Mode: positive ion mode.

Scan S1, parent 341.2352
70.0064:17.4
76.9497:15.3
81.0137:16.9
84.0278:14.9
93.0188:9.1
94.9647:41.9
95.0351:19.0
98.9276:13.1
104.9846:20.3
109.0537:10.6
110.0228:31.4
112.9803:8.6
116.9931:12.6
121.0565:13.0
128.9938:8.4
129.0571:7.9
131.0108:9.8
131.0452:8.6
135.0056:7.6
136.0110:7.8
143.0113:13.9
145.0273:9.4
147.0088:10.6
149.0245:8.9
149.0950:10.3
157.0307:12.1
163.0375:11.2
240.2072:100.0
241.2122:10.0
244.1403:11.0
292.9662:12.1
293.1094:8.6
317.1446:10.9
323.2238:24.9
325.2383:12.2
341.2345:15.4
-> Precursor loses H2O to 323.2238. No formula scored well. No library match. RT 251 s.

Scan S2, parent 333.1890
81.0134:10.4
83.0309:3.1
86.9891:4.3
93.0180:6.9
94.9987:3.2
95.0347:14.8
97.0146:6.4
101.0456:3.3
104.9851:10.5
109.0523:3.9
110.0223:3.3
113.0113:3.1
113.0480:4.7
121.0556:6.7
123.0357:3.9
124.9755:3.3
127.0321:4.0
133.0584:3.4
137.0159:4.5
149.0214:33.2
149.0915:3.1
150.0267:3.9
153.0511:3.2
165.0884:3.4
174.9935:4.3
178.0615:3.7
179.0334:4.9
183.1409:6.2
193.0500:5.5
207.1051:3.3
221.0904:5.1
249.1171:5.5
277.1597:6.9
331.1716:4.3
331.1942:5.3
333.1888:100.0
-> No formula scored well. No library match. RT 281 s.

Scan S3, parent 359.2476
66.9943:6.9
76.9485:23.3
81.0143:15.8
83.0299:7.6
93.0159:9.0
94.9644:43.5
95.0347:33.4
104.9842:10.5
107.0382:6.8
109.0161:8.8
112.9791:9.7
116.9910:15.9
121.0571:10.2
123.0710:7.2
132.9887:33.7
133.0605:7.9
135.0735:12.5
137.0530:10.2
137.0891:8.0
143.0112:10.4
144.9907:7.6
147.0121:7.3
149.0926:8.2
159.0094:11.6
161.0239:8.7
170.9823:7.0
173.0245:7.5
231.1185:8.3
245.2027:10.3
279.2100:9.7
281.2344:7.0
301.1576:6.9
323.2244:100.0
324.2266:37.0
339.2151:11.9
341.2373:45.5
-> Precursor loses H2O to 341.2373, 2 H2O to 323.2244. No formula scored well. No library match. RT 291 s.

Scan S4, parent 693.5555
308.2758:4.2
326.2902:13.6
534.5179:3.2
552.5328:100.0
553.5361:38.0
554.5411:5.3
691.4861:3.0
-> Probably PE-Cer 35:0;O3, C37H77N2O7P, as [M+H]+. Estimated probability 0.89. RT 360 s.
Annotated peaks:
- m/z 552.5328 C35H70NO3+

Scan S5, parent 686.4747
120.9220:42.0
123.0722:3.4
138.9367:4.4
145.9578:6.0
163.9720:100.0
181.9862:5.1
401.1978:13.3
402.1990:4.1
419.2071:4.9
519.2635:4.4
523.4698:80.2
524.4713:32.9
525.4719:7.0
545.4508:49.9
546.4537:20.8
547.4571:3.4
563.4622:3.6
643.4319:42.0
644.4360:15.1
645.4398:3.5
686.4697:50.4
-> Probably PE 30:0, C35H70NO8P, as [M+Na]+. Estimated probability 0.89. RT 386 s.
Annotated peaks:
- m/z 686.4697 precursor
- m/z 643.4319 C33H65NaO8P+ (loss of C2H5N)
- m/z 545.4508 C33H62NaO4+
- m/z 163.9720 CH4NNaO5P+

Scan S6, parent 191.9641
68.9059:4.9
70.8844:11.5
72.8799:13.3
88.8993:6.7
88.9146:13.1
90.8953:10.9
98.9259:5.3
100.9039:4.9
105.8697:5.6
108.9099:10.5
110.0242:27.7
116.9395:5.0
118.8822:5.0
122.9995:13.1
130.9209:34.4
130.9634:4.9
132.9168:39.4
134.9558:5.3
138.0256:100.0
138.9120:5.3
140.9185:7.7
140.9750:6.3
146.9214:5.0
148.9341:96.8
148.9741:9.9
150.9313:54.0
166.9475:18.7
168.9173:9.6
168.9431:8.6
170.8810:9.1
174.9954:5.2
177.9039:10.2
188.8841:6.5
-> Likely inorganic or metal-containing ion. Estimated probability 0.80. RT 596 s.

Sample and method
Acquired on: impact HD
Run type: blank
Title: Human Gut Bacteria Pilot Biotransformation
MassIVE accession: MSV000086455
